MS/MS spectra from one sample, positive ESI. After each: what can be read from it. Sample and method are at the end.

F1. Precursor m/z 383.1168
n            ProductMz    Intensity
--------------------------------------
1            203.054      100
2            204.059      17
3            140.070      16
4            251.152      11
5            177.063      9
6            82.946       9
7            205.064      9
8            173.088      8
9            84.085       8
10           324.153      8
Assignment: Ion formula probably C12H24NaO12+. This scan alone may not settle the call. RT 0.3 min.

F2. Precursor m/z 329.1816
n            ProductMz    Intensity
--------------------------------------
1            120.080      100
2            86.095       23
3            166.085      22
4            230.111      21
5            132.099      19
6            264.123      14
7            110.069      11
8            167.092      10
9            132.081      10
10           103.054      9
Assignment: Ion formula probably C14H25N4O5+. This spectrum alone may not be enough to confirm it. RT 0.5 min.
Candidates for C14H24N4O5 [M+H]+, with the chance of each: Val-Pro-Asn, CC(C)C(N)C(=O)N1CCCC1C(=O)NC(CC(N)=O)C(=O)O, p=24%; not listed, p=76%
Annotated peaks: 86.095 C5H12N+; 103.054 C8H7+; 120.080 C8H10N+; 132.081 C9H10N+; 166.085 C9H12NO2+; 230.111 C9H16N3O4+

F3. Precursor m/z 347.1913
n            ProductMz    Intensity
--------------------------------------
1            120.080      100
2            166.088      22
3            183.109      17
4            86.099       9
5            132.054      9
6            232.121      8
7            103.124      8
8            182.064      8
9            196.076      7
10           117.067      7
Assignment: By mass alone: 120.080 C8H10N+, 103.124 C5H15N2+. Often a marker: 120.080 (phenylalanine immonium); isomers are possible. No confident formula. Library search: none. RT 0.9 min.

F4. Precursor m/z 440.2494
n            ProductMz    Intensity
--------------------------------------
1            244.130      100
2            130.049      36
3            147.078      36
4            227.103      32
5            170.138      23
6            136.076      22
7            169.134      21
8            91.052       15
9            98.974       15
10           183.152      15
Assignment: By mass alone: 169.134 C9H17N2O+, 136.076 C8H10NO+. Often a marker: 136.076 (tyrosine immonium); isomers are possible. No confident formula. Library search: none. RT 1.2 min.

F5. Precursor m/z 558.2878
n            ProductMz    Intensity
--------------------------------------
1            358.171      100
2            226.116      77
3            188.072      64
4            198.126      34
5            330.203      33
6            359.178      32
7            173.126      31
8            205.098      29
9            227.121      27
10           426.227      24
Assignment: Likely formula C23H39N7O9 ([M+H]+, ion C23H40N7O9+). This scan alone may not settle the call. RT 2.5 min.
Candidates for C23H39N7O9 [M+H]+, with the chance of each: CC(C)CC(NC(=O)C(N)CO)C(=O)N1CCCC1C(=O)NC(CCC(N)=O)C(=O)NC(CC(N)=O)C(=O)O, p=15%; CCC(C)C(NC(=O)C(N)CO)C(=O)N1CCCC1C(=O)NC(CCC(N)=O)C(=O)NC(CC(N)=O)C(=O)O (in silico), p=8%; not listed, p=77%
Annotated peaks: 198.126 C14H16N+; 205.098 C11H13N2O2+; 358.171 C14H24N5O6+; 426.227 C14H32N7O8+

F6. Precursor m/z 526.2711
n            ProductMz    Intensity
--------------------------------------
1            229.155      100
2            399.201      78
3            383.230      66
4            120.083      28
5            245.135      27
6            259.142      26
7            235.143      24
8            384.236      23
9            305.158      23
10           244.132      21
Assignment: No confident formula. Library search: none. RT 4.5 min.

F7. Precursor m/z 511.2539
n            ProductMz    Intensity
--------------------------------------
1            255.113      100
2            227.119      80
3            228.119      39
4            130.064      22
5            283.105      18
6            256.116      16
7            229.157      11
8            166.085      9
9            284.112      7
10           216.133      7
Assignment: Likely formula C27H34N4O6 ([M+H]+, ion C27H35N4O6+). This scan alone may not settle the call. RT 4.6 min.
Annotated peaks: 130.064 C9H8N+; 166.085 C9H12NO2+; 216.133 C9H18N3O3+; 227.119 C14H15N2O+; 255.113 C15H15N2O2+; 283.105 C16H15N2O3+

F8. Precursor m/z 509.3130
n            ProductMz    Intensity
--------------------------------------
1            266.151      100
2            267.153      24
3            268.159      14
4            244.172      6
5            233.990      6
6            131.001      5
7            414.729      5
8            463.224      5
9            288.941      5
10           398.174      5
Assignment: Likely HHQ, CCCCCCCc1cc(=O)c2ccccc2[nH]1 (C16H21NO, [2M+Na]+). Another ion of the same compound would help confirm this. RT 5.5 min.

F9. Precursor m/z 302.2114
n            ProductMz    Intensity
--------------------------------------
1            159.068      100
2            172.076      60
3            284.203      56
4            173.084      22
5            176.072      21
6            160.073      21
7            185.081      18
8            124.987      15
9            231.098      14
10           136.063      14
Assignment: Ion formula probably C19H28NO2+. RT 5.6 min.

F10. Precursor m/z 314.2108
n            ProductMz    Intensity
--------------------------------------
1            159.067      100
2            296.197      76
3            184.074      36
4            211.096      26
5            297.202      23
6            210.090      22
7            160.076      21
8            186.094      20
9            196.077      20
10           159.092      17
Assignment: Tentative formulas, best first: C20H28NO2+, score 0.89. If right, neutral C20H27NO2, [M+H]+. Under C20H28NO2+: main product ions: 296.197 C20H26NO+, 184.074 C12H10NO+, 160.076 C10H10NO+. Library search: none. RT 5.7 min.

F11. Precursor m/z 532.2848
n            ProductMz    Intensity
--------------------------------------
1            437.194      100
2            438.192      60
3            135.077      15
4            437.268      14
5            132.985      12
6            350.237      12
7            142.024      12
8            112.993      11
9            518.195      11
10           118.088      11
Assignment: No confident formula. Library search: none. RT 6.2 min.

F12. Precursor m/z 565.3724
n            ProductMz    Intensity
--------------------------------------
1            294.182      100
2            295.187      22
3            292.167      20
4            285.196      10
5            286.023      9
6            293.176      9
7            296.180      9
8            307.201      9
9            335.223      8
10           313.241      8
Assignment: Ion formula probably C36H50N2NaO2+. Another ion of the same compound would help confirm this. RT 6.3 min.
Annotated peaks: 285.196 C18H25N2O+; 307.201 C20H28NaO+

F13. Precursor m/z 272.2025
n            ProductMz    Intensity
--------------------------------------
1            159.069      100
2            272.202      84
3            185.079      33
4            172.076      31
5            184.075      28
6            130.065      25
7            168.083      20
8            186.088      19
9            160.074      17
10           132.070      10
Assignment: Likely formula C18H25NO ([M+H]+, ion C18H26NO+). RT 6.8 min.

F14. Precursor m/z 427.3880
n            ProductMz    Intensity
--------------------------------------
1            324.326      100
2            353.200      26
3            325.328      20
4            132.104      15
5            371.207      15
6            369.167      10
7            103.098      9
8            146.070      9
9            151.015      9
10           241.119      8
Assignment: Ion formula probably C25H51N2O3+. RT 7.5 min.
Candidates for C25H50N2O3 [M+H]+, with the chance of each: carboxymethyl-dimethyl-[3-(octadecanoylamino)propyl]azanium, CCCCCCCCCCCCCCCCCC(=O)NCCC[N+](C)(C)CC(=O)[O-], p=45%; not listed, p=55%
Annotated peaks: 324.326 C21H42NO+

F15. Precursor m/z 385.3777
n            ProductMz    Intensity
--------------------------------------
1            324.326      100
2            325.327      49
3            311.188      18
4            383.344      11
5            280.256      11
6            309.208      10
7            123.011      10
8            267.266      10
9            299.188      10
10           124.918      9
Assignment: [M+H]+ of C23H48N2O2; a weak lead is N,N-dimethyl-3-(octadecanoylamino)propan-1-amine oxide, CCCCCCCCCCCCCCCCCC(=O)NCCC[N+](C)(C)[O-] or something close to it. This scan alone may not settle the call. RT 7.7 min.
Candidates for C23H48N2O2 [M+H]+, with the chance of each: N,N-dimethyl-3-(octadecanoylamino)propan-1-amine oxide, CCCCCCCCCCCCCCCCCC(=O)NCCC[N+](C)(C)[O-], p=52%; CC(C)CCCCCCCCCCCCCCC(=O)NCCC[N+](C)(C)[O-], p=4%; not listed, p=44%
Annotated peaks: 267.266 C18H35O+; 324.326 C21H42NO+

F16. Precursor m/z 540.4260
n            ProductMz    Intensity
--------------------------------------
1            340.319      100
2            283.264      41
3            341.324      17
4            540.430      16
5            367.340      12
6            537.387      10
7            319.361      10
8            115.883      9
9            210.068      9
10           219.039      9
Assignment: Ion formula probably C31H58NO6+. RT 7.8 min.
Annotated peaks: 283.264 C18H35O2+; 340.319 C21H42NO2+; 540.430 precursor

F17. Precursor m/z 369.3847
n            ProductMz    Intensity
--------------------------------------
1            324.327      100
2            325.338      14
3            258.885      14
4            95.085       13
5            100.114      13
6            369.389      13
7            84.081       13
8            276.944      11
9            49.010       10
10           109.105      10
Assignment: Likely formula C23H48N2O ([M+H]+, ion C23H49N2O+). RT 8.0 min.
Candidates for C23H48N2O [M+H]+, with the chance of each: Stearamidopropyl dimethylamine, CCCCCCCCCCCCCCCCCC(=O)NCCCN(C)C, p=39%; N-[3-(dimethylamino)propyl]-16-methylheptadecanamide, CC(C)CCCCCCCCCCCCCCC(=O)NCCCN(C)C, p=9%; not listed, p=52%
Annotated peaks: 84.081 C5H10N+; 95.085 C7H11+; 324.327 C21H42NO+

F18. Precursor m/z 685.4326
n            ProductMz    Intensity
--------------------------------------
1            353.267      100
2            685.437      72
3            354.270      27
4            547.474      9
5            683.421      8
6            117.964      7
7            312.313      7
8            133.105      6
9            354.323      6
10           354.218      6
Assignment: Ion formula probably C42H63NaO4P+. Another ion of the same compound would help confirm this. RT 8.3 min.

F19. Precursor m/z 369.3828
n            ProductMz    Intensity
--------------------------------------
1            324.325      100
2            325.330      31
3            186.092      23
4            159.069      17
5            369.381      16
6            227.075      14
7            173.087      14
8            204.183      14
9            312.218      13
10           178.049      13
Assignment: Likely formula C23H48N2O ([M+H]+, ion C23H49N2O+). RT 8.5 min.

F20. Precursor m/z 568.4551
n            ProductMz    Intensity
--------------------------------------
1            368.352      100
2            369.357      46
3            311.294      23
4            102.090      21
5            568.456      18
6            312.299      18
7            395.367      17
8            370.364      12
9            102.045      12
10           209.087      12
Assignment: Likely formula C33H61NO6 ([M+H]+, ion C33H62NO6+). This scan alone may not settle the call. RT 8.5 min.
Candidates for C33H61NO6 [M+H]+, with the chance of each: CCCCCCCCCCCCCCCCCC(=O)OCCN1C(C)(C)CC(OC(=O)CCC(=O)O)CC1(C)C (in silico), p=15%; not listed, p=85%
Annotated peaks: 102.090 C5H12NO+; 311.294 C20H39O2+; 368.352 C23H46NO2+; 370.364 C23H48NO2+; 568.456 precursor

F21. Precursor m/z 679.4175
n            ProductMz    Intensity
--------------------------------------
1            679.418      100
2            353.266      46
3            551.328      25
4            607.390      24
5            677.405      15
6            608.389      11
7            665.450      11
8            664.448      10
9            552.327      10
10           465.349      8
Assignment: Ion formula probably C39H60NaO8+. Another ion of the same compound would help confirm this. RT 8.5 min.

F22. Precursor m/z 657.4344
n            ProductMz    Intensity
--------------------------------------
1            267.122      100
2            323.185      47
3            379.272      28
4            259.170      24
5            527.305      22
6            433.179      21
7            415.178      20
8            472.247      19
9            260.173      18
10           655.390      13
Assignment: Tentatively CC(C)(C)c1cc(CCC(=O)OCC(CO)(CO)COC(=O)CCc2cc(C(C)(C)C)c(O)c(C(C)(C)C)c2)cc(C(C)(C)C)c1O (C39H60O8, [M+H]+). This scan alone may not settle the call. RT 8.6 min.
Candidates for C39H60O8 [M+H]+, with the chance of each: CC(C)(C)c1cc(CCC(=O)OCC(CO)(CO)COC(=O)CCc2cc(C(C)(C)C)c(O)c(C(C)(C)C)c2)cc(C(C)(C)C)c1O, p=59%; CC(C)(C)c1cc(CCC(=O)OCC(C)(COC(=O)CCc2cc(C(C)(C)C)c(O)c(C(C)(C)C)c2)C(O)O)cc(C(C)(C)C)c1O, p=5%; not listed, p=36%
Annotated peaks: 259.170 C17H23O2+; 267.122 C14H19O5+; 323.185 C18H27O5+

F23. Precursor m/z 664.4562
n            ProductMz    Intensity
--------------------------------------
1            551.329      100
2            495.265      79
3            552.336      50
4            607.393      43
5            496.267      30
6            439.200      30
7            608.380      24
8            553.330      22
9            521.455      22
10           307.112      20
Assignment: Ion formula probably C42H64O4P+. What was isolated is the M+1 isotope of that ion. RT 8.7 min.

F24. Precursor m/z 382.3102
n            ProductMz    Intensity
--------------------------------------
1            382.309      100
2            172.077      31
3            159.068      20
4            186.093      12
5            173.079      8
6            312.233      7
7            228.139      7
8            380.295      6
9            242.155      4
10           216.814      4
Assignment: Likely formula C26H39NO ([M+H]+, ion C26H40NO+). RT 8.8 min.

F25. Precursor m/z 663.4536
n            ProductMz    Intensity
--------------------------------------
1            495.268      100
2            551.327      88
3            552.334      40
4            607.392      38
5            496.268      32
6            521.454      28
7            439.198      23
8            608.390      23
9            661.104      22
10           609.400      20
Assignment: [M+H]+ of C42H63O4P; probably Tris(2,4-di-tert-butylphenyl)phosphate, CC(C)(C)c1ccc(OP(=O)(Oc2ccc(C(C)(C)C)cc2C(C)(C)C)Oc2ccc(C(C)(C)C)cc2C(C)(C)C)c(C(C)(C)C)c1 or a near isomer. RT 9.1 min.

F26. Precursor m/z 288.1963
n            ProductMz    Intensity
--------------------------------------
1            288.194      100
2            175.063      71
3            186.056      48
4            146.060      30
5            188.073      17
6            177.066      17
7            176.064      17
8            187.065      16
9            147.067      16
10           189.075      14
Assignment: Ion formula C18H26NO2+; adduct and structure open. RT 9.2 min.

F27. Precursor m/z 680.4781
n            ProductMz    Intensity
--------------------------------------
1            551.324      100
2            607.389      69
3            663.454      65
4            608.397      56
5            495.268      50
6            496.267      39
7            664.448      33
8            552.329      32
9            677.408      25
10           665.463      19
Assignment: Ion formula probably C42H67NO4P+. RT 9.5 min.
Annotated peaks: 495.268 C30H40O4P+; 551.324 C34H48O4P+; 607.389 C38H56O4P+; 663.454 C42H64O4P+; 664.448 C41H63NO4P+

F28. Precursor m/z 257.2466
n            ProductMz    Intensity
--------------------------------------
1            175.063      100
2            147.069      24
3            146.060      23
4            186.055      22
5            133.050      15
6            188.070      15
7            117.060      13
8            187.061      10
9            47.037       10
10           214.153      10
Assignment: No confident formula. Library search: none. RT 9.5 min.

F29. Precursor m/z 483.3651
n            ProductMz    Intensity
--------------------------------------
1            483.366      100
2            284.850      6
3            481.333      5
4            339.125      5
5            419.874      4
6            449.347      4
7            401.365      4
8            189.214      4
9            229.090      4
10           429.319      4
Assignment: Ion formula probably C26H52NaO6+. Another ion of the same compound would help confirm this. RT 9.7 min.

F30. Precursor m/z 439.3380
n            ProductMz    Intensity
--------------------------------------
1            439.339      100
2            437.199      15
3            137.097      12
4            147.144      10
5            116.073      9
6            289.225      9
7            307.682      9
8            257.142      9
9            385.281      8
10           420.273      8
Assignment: Ion formula probably C24H48NaO5+. Another ion of the same compound would help confirm this. RT 9.7 min.

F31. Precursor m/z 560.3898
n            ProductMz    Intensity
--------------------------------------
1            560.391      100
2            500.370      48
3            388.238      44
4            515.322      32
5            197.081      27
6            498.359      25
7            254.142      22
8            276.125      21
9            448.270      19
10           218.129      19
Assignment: Ion formula probably C31H55NNaO6+. This scan alone may not settle the call. RT 9.7 min.

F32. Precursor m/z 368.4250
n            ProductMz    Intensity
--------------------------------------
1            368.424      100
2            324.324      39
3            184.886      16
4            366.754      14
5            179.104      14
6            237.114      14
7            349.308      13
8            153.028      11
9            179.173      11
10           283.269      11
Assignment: Ion formula probably C25H54N+. This scan alone may not settle the call. Some main peaks are unassigned, so the spectrum may be mixed. RT 9.8 min.

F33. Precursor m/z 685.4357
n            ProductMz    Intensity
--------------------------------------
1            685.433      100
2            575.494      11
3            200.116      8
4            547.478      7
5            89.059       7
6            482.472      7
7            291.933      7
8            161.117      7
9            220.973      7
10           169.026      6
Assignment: Ion formula C42H63NaO4P+; adduct and structure open. Another ion of the same compound would help confirm this. RT 10.0 min.

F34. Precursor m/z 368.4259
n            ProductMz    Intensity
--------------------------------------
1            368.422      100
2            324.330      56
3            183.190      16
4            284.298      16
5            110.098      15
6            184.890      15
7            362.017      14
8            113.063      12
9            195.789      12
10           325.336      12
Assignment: Ion formula probably C25H54N+. This scan alone may not settle the call. Some main peaks are unassigned, so the spectrum may be mixed. RT 10.4 min.

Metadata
Species named by the depositors: Homo sapiens
Mass spectrometer: maXis
Preparation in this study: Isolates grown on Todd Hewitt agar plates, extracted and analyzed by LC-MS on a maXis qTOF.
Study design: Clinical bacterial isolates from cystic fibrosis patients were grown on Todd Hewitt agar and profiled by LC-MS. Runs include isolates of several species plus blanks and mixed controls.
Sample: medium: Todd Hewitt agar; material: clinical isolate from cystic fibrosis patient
Dataset: CF Strains Todd Hewitt Agar
